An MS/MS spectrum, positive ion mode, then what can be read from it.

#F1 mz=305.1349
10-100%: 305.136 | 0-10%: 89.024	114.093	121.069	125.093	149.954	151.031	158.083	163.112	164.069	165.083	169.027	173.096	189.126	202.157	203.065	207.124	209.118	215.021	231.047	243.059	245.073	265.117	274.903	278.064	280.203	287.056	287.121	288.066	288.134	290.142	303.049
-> Ion formula probably C15H22NaO5+. Another ion of the same compound would help confirm this. It comes off at 2.2 min.

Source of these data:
Organism: Homo sapiens
Mass spectrometer: maXis
Material: feces
Study: Danone fermentation study
Repository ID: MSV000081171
